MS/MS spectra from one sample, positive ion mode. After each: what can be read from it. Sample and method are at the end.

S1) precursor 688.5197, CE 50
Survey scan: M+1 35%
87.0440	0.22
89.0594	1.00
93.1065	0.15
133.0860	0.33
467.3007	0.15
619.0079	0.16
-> C34H74NO12+; most likely C34H70O12 as [M+NH4]+. No structure assigned. It comes off at 0.8 min.
Ranked candidates for C34H70O12 [M+NH4]+: CCCCCCCCCCCCOCCOCCOCCOCCOCCOCCOCCOCCOCCOCCOCCO 0.51 | not listed 0.49
Annotated peaks: m/z 133.0860 C6H13O3+ | m/z 89.0594 C4H9O2+ | m/z 87.0440 C4H7O2+

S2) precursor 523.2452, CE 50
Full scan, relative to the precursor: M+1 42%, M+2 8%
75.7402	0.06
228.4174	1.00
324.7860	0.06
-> The ion is C29H40KO6+. This ion alone may not settle the call. Some main peaks are unassigned, so the spectrum may be mixed. It comes off at 0.7 min.

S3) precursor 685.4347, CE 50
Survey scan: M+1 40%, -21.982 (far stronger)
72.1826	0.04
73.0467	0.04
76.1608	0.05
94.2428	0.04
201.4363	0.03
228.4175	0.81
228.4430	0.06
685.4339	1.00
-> The ion is C42H63NaO4P+. This ion alone may not settle the call. It comes off at 0.8 min.

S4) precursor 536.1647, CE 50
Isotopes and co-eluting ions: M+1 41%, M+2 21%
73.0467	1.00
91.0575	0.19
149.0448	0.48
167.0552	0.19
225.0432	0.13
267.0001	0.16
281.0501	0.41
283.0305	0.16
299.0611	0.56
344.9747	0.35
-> Low-mass fragments fit 149.0448 C5H9O5+. Formula: undetermined. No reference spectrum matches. It comes off at 0.7 min.

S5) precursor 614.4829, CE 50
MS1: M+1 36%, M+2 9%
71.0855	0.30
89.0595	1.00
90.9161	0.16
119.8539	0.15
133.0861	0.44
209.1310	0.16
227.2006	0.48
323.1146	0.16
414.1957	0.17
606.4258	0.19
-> C31H68NO10+; most likely C31H64O10 as [M+NH4]+. No structure assigned. It comes off at 0.8 min.
Ranked candidates for C31H64O10 [M+NH4]+: CCCCCCCCCCCCCOCCOCCOCCOCCOCCOCCOCCOCCOCCO 0.46 | CCCCCCCCOCCOCCOCCOCCOCCOCCOCCOCCOCCOCCCCC 0.05 | not listed 0.49
Annotated peaks: m/z 227.2006 C14H27O2+ | m/z 133.0861 C6H13O3+ | m/z 89.0595 C4H9O2+ | m/z 71.0855 C5H11+

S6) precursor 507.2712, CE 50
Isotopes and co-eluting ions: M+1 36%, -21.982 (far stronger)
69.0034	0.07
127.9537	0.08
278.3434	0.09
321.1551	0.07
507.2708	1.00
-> The ion is C29H40NaO6+. This ion alone may not settle the call. It comes off at 0.7 min.

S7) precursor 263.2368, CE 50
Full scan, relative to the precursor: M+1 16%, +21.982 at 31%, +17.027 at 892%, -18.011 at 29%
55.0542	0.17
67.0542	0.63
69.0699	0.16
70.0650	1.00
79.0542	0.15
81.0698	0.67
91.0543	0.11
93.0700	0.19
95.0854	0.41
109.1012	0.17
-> Low-mass fragments fit 109.1012 C8H13+, 95.0854 C7H11+, 93.0700 C7H9+, 91.0543 C7H7+, 81.0698 C6H9+, 79.0542 C6H7+, 69.0699 C5H9+, 67.0542 C5H7+, 55.0542 C4H7+. Formula: undetermined. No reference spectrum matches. It comes off at 0.8 min.

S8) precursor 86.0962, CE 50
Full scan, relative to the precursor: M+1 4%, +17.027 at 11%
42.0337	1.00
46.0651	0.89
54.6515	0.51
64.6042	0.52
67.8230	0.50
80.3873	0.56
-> The ion is C5H12N+. Some main peaks are unassigned, so the spectrum may be mixed. It comes off at 0.6 min.

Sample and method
Sample origin: Escherichia coli
Mass spectrometer: Thermo Orbitrap Exploris 240
Sample metadata: dose: 4x MIC; material: culture supernatant; time: 2 h; strain: clinical isolate
Study: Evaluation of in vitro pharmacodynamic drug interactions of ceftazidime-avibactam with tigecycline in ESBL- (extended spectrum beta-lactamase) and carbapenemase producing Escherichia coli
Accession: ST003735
